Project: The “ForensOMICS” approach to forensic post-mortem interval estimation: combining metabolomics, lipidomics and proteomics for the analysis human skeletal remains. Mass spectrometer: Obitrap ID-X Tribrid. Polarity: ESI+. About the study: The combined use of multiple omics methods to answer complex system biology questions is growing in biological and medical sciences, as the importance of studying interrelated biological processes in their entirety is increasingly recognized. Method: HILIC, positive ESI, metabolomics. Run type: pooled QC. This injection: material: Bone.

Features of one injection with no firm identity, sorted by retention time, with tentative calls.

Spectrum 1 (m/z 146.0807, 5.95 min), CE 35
strong (>30%): 68.0491 [C4H6N+ loss of C2H6O3] 86.0595 [C4H8NO+ loss of C2H4O2] 87.0629
medium (5-30%): 58.0649 [C3H8N+ loss of C3H4O3] 62.9287 115.0350 122.9693 143.1831
-> C6H12NO3+; most likely C6H11NO3 as [M+H]+. No structure assigned. A better scan would help confirm this. Confidence 0.70. The spectrum may be mixed.
Candidates for C6H11NO3 [M+H]+, with the chance of each: 14% 4-acetamidobutanoate, CC(=O)NCCCC(=O)O; 4% COC(=O)C1CC(O)CN1; 82% none of these

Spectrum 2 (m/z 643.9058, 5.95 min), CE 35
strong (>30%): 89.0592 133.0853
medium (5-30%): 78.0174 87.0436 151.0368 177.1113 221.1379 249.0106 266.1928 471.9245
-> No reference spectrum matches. No formula scored well. The spectrum may be mixed.

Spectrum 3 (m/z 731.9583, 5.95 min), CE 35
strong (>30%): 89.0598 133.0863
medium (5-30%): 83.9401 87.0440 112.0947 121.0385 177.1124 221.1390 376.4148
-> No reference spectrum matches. No formula scored well. The spectrum may be mixed.

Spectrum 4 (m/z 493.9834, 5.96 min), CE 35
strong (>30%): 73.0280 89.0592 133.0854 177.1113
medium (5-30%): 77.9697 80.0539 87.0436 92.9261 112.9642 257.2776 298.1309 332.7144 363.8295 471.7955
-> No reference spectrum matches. No formula scored well. The spectrum may be mixed.

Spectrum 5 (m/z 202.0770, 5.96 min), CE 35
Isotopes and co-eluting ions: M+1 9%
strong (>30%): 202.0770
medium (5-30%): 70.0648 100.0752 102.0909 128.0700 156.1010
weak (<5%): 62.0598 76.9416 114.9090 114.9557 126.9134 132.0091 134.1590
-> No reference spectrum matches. No formula scored well.

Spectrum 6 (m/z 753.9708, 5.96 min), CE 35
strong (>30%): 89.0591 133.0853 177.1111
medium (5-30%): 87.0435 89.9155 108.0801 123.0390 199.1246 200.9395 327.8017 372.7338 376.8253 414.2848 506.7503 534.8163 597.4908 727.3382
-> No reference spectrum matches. No formula scored well. The spectrum may be mixed.

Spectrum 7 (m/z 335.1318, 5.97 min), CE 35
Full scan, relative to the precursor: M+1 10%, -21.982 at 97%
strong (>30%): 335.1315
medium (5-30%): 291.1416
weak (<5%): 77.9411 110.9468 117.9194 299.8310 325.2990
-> Best ion formula, uncertain: C13H20N4NaO5+. A better scan would help confirm this.

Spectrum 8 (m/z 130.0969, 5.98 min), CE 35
strong (>30%): 70.0647 [C4H8N+ loss of CH4N2O]
medium (5-30%): 71.0487 [C4H7O+ loss of CH5N3] 88.1116 112.0864 [C5H10N3+ loss of H2O] 130.0969 [C5H12N3O+ (precursor)]
weak (<5%): 57.0695 60.0552
-> C5H12N3O+; most likely C5H11N3O as [M+H]+. No structure assigned. Confidence 0.88. The spectrum may be mixed.
Candidates for C5H11N3O [M+H]+, with the chance of each: 30% 4-guanidinobutanal, N=C(N)NCCCC=O; 15% 2-hydroxypyrrolidine-1-carboximidamide, N=C(N)N1CCCC1O; 55% none of these

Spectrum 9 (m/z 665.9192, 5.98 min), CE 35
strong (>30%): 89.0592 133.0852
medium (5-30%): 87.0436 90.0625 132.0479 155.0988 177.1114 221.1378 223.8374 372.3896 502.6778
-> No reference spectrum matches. No formula scored well. The spectrum may be mixed.

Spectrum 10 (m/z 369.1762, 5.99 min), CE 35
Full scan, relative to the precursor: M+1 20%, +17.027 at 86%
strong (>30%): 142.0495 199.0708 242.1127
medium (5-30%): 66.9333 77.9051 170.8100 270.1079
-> Best ion formula, uncertain: C26H26P+. May be an in-source fragment. Much of the strong signal is not assigned to this ion.

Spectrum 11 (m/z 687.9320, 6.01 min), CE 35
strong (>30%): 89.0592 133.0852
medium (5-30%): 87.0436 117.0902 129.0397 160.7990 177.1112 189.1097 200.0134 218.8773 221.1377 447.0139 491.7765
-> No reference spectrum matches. No formula scored well. The spectrum may be mixed.

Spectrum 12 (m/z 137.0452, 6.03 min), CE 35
strong (>30%): 137.0451 [C5H5N4O+ (precursor)]
medium (5-30%): 56.9488 110.0344 [C4H4N3O+ loss of HCN] 119.0344 [C5H3N4+ loss of H2O]
-> [M+H]+ of C5H4N4O; best candidate, uncertain: Allopurinol, Oc1ncnc2n[nH]cc12. Likely class: Pyrazolopyrimidines. Confidence 0.60.
Candidates for C5H4N4O [M+H]+, with the chance of each: 60% Allopurinol, Oc1ncnc2n[nH]cc12; 5% Hypoxanthine, Oc1ncnc2nc[nH]c12; 35% none of these

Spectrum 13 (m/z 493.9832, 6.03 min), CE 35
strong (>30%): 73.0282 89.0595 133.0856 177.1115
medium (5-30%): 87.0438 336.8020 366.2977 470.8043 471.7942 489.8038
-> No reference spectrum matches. No formula scored well. The spectrum may be mixed.

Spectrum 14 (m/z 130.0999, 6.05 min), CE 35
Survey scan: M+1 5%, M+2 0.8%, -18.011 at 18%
strong (>30%): 70.0648 [C4H8N+ loss of CH4N2O]
medium (5-30%): 60.0553 71.0487 [C4H7O+ loss of CH5N3] 112.0864 [C5H10N3+ loss of H2O] 130.0969 [C5H12N3O+ (precursor)]
weak (<5%): 88.1116
-> C5H12N3O+; most likely C5H11N3O as [M+H]+. No structure assigned. Confidence 0.85.

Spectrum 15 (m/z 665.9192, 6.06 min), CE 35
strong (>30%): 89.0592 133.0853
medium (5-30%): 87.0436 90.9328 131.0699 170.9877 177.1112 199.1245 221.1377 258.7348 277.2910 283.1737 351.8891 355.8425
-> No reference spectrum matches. No formula scored well. The spectrum may be mixed.

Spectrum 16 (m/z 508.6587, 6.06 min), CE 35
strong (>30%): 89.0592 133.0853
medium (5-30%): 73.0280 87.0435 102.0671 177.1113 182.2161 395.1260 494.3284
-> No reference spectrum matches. No formula scored well. The spectrum may be mixed.

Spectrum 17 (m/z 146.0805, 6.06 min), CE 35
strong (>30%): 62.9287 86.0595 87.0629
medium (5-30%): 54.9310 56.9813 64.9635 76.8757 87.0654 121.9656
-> C6H12NO3+; most likely C6H11NO3 as [M+H]+. No structure assigned. Much of the strong signal is not assigned to this ion.

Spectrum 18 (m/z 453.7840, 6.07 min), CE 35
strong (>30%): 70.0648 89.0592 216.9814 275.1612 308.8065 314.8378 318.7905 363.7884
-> Reads as inorganic or metal-containing ion. Confidence 0.65. The spectrum may be mixed.

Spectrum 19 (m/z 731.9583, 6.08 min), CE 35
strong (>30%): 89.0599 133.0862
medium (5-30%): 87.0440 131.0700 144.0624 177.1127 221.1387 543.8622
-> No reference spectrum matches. No formula scored well. The spectrum may be mixed.
